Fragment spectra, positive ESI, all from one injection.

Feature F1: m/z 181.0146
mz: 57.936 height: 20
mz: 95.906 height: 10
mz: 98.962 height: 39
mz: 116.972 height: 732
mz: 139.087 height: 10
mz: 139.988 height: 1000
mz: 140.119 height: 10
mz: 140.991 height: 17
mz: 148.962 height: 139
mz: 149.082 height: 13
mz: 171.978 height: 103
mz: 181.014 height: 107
Likely inorganic or metal-containing ion. Confidence 0.80. RT = 821 s

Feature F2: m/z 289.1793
mz: 95.086 height: 49 assignment: C7H11+
mz: 137.060 height: 65 assignment: C8H9O2+
mz: 145.065 height: 52 assignment: C10H9O+
mz: 159.081 height: 89 assignment: C11H11O+
mz: 163.075 height: 88 assignment: C10H11O2+
mz: 171.080 height: 40 assignment: C12H11O+
mz: 177.091 height: 212 assignment: C11H13O2+
mz: 183.081 height: 39
mz: 189.091 height: 119 assignment: C12H13O2+
mz: 191.107 height: 133 assignment: C12H15O2+
mz: 197.096 height: 46
mz: 203.107 height: 87 assignment: C13H15O2+
mz: 205.122 height: 59 assignment: C13H17O2+
mz: 215.107 height: 120 assignment: C14H15O2+
mz: 229.122 height: 117
mz: 239.143 height: 74 assignment: C17H19O+
mz: 271.169 height: 162
mz: 289.180 height: 1000 assignment: C18H25O3+ (precursor)
Likely formula C18H24O3 ([M+H]+, ion C18H25O3+). Confidence 0.82. RT = 653 s.
Structure candidates for C18H24O3 [M+H]+, most likely first: COc1cc2c(cc1O)C1(C)CCC(=O)C(C)(C)C1CC2, p=22% | something else, p=78%

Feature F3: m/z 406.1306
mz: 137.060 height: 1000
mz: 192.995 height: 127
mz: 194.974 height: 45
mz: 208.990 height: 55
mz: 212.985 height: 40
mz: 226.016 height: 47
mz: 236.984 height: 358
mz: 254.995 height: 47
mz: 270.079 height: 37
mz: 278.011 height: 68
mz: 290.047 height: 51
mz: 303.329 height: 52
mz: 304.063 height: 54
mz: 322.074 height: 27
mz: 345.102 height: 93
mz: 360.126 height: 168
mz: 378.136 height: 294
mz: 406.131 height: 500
Precursor loses CO to 378.136, CH2O2 to 360.126. No confident formula. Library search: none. RT = 654 s

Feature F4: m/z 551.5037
mz: 57.071 height: 321 assignment: C4H9+
mz: 67.055 height: 77 assignment: C5H7+
mz: 69.071 height: 95 assignment: C5H9+
mz: 71.086 height: 327 assignment: C5H11+
mz: 81.071 height: 135 assignment: C6H9+
mz: 83.086 height: 166 assignment: C6H11+
mz: 85.102 height: 235 assignment: C6H13+
mz: 95.086 height: 265 assignment: C7H11+
mz: 97.102 height: 94 assignment: C7H13+
mz: 109.102 height: 169 assignment: C8H13+
mz: 123.117 height: 94 assignment: C9H15+
mz: 137.133 height: 41 assignment: C10H17+
mz: 217.821 height: 134
mz: 217.833 height: 46
mz: 239.237 height: 136
mz: 286.948 height: 27
mz: 303.340 height: 176
mz: 551.503 height: 1000 assignment: C35H67O4+ (precursor)
Best ion formula, uncertain: C35H67O4+. RT = 749 s

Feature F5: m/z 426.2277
mz: 59.892 height: 16
mz: 68.888 height: 15
mz: 80.947 height: 17
mz: 104.075 height: 18
mz: 109.876 height: 16
mz: 150.068 height: 14
mz: 201.932 height: 16
mz: 227.071 height: 24
mz: 236.789 height: 17
mz: 243.065 height: 40
mz: 253.209 height: 15
mz: 255.065 height: 1000 assignment: C15H11O4+
mz: 272.092 height: 183 assignment: C15H14NO4+
mz: 292.776 height: 15
mz: 303.336 height: 146
mz: 426.228 height: 668 assignment: C25H32NO5+ (precursor)
Best ion formula, uncertain: C25H32NO5+. Confidence 0.66. RT = 663 s

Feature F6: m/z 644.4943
mz: 79.075 height: 25
mz: 87.045 height: 55 assignment: C4H7O2+
mz: 89.060 height: 1000 assignment: C4H9O2+
mz: 107.071 height: 68 assignment: C4H11O3+
mz: 130.087 height: 112
mz: 131.070 height: 47 assignment: C6H11O3+
mz: 133.086 height: 976 assignment: C6H13O3+
mz: 177.112 height: 370 assignment: C8H17O4+
mz: 221.138 height: 54
mz: 224.242 height: 26
mz: 239.149 height: 46 assignment: C10H23O6+
mz: 283.175 height: 41
mz: 303.326 height: 30
mz: 303.345 height: 45
mz: 378.352 height: 26
mz: 415.253 height: 42
mz: 459.280 height: 338
mz: 644.492 height: 46 assignment: C32H70NO11+ (precursor)
Likely formula C32H66O11 ([M+NH4]+, ion C32H70NO11+). Confidence 0.89. RT = 752 s.
Structure candidates for C32H66O11 [M+NH4]+, most likely first: CCCCCCCCCCCCOCCOCCOCCOCCOCCOCCOCCOCCOCCOCCO, p=37% | CC(C)CC(C)CC(CC(C)C)OCCOCCOCCOCCOCCOCCOCCOCCOCCOCCO, p=6% | CCCCCCCCCCC(C)OCCOCCOCCOCCOCCOCCOCCOCCOCCOCCO (in silico), p=4% | something else, p=53%

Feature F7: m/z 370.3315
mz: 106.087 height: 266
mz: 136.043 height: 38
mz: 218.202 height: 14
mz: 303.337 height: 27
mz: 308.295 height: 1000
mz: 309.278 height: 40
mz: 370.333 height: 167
Composition C22H44NO3+; not identified further. RT = 783 s

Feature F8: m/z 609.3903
mz: 122.073 height: 28
mz: 133.101 height: 24
mz: 137.060 height: 39
mz: 151.112 height: 16
mz: 152.071 height: 80 assignment: C8H10NO2+
mz: 153.055 height: 19
mz: 180.138 height: 38
mz: 213.092 height: 68 assignment: C14H13O2+
mz: 241.086 height: 16
mz: 245.117 height: 39
mz: 259.097 height: 157 assignment: C15H15O4+
mz: 271.097 height: 158 assignment: C16H15O4+
mz: 273.112 height: 1000 assignment: C16H17O4+
mz: 303.326 height: 19
mz: 303.347 height: 28
mz: 405.206 height: 19
mz: 423.217 height: 53 assignment: C26H31O5+
mz: 440.243 height: 53
Tentatively COc1cc(CNC(=O)CCCCC=CC(C)C)cc(-c2cc(CNC(=O)CCCCC=CC(C)C)cc(OC)c2O)c1O (C36H52N2O6, [M+H]+). Confidence 0.52. RT = 742 s.
Structure candidates for C36H52N2O6 [M+H]+, most likely first: COc1cc(CNC(=O)CCCCC=CC(C)C)cc(-c2cc(CNC(=O)CCCCC=CC(C)C)cc(OC)c2O)c1O, p=52% | COc1c(O)ccc(CNC(=O)CCCCC=CC(C)C)c1-c1c(CNC(=O)CCCCC=CC(C)C)ccc(O)c1OC, p=6% | COc1cc(CNC(=O)CCCCC=CC(C)C)cc(-c2c(CNC(=O)CCCCC=CC(C)C)ccc(O)c2OC)c1O, p=6% | COc1cc(CNC(=O)CCCCC=CC(C)C)ccc1Oc1cc(CNC(=O)CCCCC=CC(C)C)cc(OC)c1O, p=5% | something else, p=31%

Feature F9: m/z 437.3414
mz: 95.086 height: 62 assignment: C7H11+
mz: 109.102 height: 71 assignment: C8H13+
mz: 121.101 height: 63 assignment: C9H13+
mz: 123.117 height: 61 assignment: C9H15+
mz: 147.117 height: 80 assignment: C11H15+
mz: 163.148 height: 104 assignment: C12H19+
mz: 191.180 height: 56 assignment: C14H23+
mz: 203.178 height: 43
mz: 213.164 height: 48
mz: 215.180 height: 73 assignment: C16H23+
mz: 241.195 height: 49 assignment: C18H25+
mz: 243.211 height: 73 assignment: C18H27+
mz: 255.210 height: 140
mz: 269.227 height: 71 assignment: C20H29+
mz: 283.241 height: 41
mz: 303.341 height: 406
mz: 391.335 height: 53
mz: 437.342 height: 1000 assignment: C30H45O2+ (precursor)
Best ion formula, uncertain: C30H45O2+. Confidence 0.82. RT = 649 s

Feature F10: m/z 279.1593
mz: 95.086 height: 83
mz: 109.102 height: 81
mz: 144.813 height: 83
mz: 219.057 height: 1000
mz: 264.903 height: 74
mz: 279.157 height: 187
Best ion formula, uncertain: C16H23O4+. This ion alone may not settle the call. RT = 744 s

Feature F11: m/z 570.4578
mz: 57.071 height: 348 assignment: C4H9+
mz: 69.071 height: 58 assignment: C5H9+
mz: 71.086 height: 342 assignment: C5H11+
mz: 85.102 height: 289 assignment: C6H13+
mz: 89.060 height: 1000 assignment: C4H9O2+
mz: 97.077 height: 53
mz: 117.091 height: 66 assignment: C6H13O2+
mz: 130.086 height: 122
mz: 133.086 height: 889 assignment: C6H13O3+
mz: 177.112 height: 446 assignment: C8H17O4+
mz: 221.139 height: 75 assignment: C10H21O5+
mz: 283.174 height: 57
mz: 303.337 height: 393
mz: 315.291 height: 75
mz: 371.228 height: 263 assignment: C16H35O9+
mz: 446.387 height: 55
mz: 553.430 height: 215
mz: 570.456 height: 176 assignment: C29H64NO9+ (precursor)
Tentatively CCCCCCCCCCCCCOCCOCCOCCOCCOCCOCCOCCOCCO or a related isomer (C29H60O9, [M+NH4]+). Confidence 0.52. RT = 761 s.
Structure candidates for C29H60O9 [M+NH4]+, most likely first: CCCCCCCCCCCCCOCCOCCOCCOCCOCCOCCOCCOCCO, p=52% | CC(C)CCCCCCCCCCOCCOCCOCCOCCOCCOCCOCCOCCO, p=5% | CCCCCCCCCCCC(C)OCCOCCOCCOCCOCCOCCOCCOCCO, p=4% | something else, p=39%

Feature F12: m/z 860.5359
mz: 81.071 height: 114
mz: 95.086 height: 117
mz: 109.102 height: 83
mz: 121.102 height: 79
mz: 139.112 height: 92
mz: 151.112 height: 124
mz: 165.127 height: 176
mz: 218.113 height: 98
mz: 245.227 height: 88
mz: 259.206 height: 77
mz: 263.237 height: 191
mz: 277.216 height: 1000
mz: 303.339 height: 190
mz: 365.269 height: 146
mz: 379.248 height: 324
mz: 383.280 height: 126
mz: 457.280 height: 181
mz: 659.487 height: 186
Low-mass fragments fit 121.102 C9H13+, 109.102 C8H13+, 95.086 C7H11+, 81.071 C6H9+. No confident formula. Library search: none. RT = 829 s

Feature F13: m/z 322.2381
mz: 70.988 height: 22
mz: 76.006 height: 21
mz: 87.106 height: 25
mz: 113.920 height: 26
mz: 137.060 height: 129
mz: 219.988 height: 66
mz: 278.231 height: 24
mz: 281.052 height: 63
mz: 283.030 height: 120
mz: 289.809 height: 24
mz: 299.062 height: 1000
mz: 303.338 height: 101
Likely siloxane background ion. Confidence 0.95. RT = 717 s

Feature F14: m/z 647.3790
mz: 61.045 height: 37
mz: 80.935 height: 47
mz: 124.959 height: 42
mz: 161.147 height: 39
mz: 188.935 height: 41
mz: 219.167 height: 143
mz: 303.328 height: 106
mz: 303.349 height: 75
mz: 340.882 height: 45
mz: 357.241 height: 55
mz: 392.774 height: 41
mz: 401.342 height: 52 assignment: C27H45O2+
mz: 435.326 height: 64
mz: 448.970 height: 46
mz: 453.302 height: 70 assignment: C29H41O4+
mz: 453.336 height: 1000 assignment: C30H45O3+
mz: 552.384 height: 40
mz: 586.992 height: 45
Likely formula C36H54O10 ([M+H]+, ion C36H55O10+). Confidence 0.85. RT = 663 s.
Structure candidates for C36H54O10 [M+H]+, most likely first: CC1(C(=O)O)CCC2(C)CCC3(C)C(=CC(=O)C4C5(C)CCC(OC6OC(C(=O)O)C(O)C(O)C6O)C(C)(C)C5CCC43C)C2C1, p=22% | something else, p=78%

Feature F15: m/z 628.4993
mz: 73.065 height: 31
mz: 87.045 height: 34
mz: 89.060 height: 1000 assignment: C4H9O2+
mz: 107.071 height: 61 assignment: C4H11O3+
mz: 130.087 height: 79
mz: 133.086 height: 868 assignment: C6H13O3+
mz: 177.112 height: 426 assignment: C8H17O4+
mz: 221.138 height: 52
mz: 239.148 height: 29
mz: 283.175 height: 51
mz: 303.330 height: 167
mz: 303.351 height: 57
mz: 307.233 height: 26
mz: 327.202 height: 60 assignment: C14H31O8+
mz: 371.226 height: 35
mz: 415.254 height: 461
mz: 546.430 height: 25
mz: 628.499 height: 36 assignment: C32H70NO10+ (precursor)
Likely formula C32H66O10 ([M+NH4]+, ion C32H70NO10+). Class: Organooxygen compounds. Confidence 0.89. RT = 801 s.
Structure candidates for C32H66O10 [M+NH4]+, most likely first: CCCCCCCCCCCCCCOCCOCCOCCOCCOCCOCCOCCOCCOCCO, p=50% | something else, p=50%

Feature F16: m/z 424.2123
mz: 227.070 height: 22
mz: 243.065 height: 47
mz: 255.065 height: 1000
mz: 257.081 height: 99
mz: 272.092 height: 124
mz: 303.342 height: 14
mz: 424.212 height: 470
Best ion formula, uncertain: C25H30NO5+. RT = 637 s

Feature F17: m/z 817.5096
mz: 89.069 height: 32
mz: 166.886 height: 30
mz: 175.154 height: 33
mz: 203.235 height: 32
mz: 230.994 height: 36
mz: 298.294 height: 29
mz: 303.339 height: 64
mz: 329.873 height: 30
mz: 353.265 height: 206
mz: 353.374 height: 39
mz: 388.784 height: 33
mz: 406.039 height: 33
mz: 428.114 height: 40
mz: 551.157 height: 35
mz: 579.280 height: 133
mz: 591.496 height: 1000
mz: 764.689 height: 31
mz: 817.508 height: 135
Likely the lipid SQDG 32:0 (C41H78O12S, [M+Na]+). This ion alone may not settle the call. Confidence 0.72. RT = 652 s

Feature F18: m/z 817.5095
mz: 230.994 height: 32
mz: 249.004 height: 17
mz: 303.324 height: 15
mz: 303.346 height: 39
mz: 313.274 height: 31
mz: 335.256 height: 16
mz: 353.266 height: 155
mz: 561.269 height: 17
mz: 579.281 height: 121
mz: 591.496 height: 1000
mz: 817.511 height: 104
Tentatively the lipid SQDG 32:0 (C41H78O12S, [M+Na]+). Confidence 0.69. RT = 785 s

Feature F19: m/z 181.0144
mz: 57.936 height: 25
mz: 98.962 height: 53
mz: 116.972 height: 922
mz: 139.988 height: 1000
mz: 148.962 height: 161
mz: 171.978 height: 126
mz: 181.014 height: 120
Likely inorganic or metal-containing ion. Confidence 0.80. RT = 798 s

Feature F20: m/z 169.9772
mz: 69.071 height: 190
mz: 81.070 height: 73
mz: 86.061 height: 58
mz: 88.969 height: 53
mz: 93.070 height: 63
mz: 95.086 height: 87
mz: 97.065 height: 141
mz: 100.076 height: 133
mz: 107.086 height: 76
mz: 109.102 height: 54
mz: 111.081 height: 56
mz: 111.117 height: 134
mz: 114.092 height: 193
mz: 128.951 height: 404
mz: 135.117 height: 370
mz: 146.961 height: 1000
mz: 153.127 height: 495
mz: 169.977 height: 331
Reads as iron adduct ion (FeC4H6N2O2+). Confidence 0.97. RT = 658 s

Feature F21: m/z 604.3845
mz: 52.050 height: 66
mz: 82.084 height: 70
mz: 87.045 height: 265 assignment: C4H7O2+
mz: 121.065 height: 108 assignment: C8H9O+
mz: 163.075 height: 91 assignment: C10H11O2+
mz: 177.128 height: 1000 assignment: C12H17O+
mz: 207.102 height: 498 assignment: C12H15O3+
mz: 218.074 height: 320 assignment: C16H10O+•
mz: 248.950 height: 68
mz: 263.164 height: 792
mz: 303.336 height: 429
mz: 443.041 height: 68
Likely Cc1cc(CCC(=O)OCCOCCOCCOC(=O)CCc2cc(C)c(O)c(C(C)(C)C)c2)cc(C(C)(C)C)c1O (C34H50O8, [M+NH4]+). Confidence 0.81. RT = 760 s.
Structure candidates for C34H50O8 [M+NH4]+, most likely first: Cc1cc(CCC(=O)OCCOCCOCCOC(=O)CCc2cc(C)c(O)c(C(C)(C)C)c2)cc(C(C)(C)C)c1O, p=81% | something else, p=19%

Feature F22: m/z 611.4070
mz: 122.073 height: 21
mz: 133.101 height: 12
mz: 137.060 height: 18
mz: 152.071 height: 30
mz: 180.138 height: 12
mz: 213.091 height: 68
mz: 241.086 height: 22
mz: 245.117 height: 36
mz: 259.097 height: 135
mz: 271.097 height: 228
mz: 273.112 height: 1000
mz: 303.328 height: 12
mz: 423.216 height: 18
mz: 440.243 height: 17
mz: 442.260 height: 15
Composition C36H55N2O6+; not identified further. RT = 755 s

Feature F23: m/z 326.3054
mz: 62.061 height: 815 assignment: C2H8NO+
mz: 69.071 height: 34 assignment: C5H9+
mz: 81.070 height: 21
mz: 83.086 height: 45 assignment: C6H11+
mz: 95.086 height: 26
mz: 97.102 height: 30
mz: 109.102 height: 22
mz: 111.117 height: 21
mz: 121.101 height: 30
mz: 135.117 height: 25
mz: 149.133 height: 22
mz: 218.991 height: 48
mz: 247.242 height: 23
mz: 265.253 height: 27
mz: 303.331 height: 56
mz: 308.294 height: 78
mz: 309.279 height: 160
mz: 326.305 height: 1000 assignment: C20H40NO2+ (precursor)
Tentatively the lipid NAE 18:1 (C20H39NO2, [M+H]+). Confidence 0.55. RT = 787 s

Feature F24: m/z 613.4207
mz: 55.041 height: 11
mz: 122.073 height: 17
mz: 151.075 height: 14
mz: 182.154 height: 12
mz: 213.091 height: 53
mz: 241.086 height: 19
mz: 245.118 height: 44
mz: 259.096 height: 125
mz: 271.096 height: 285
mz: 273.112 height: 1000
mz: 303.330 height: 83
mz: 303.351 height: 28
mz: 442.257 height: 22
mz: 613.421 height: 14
Composition C36H57N2O6+; not identified further. RT = 770 s

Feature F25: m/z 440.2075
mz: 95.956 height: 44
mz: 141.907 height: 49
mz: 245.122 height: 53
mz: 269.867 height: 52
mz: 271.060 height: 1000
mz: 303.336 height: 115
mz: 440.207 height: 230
Best ion formula, uncertain: C25H30NO6+. RT = 705 s

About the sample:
Mass spectrometer: Orbitrap QExactive HF
Preparation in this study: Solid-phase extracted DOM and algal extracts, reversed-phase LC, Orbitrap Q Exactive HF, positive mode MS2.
Sample metadata: run type: pooled QC
Project: DOM Interlab-LCMS 2021 - lab15
Tags: DOM, Interlab Study
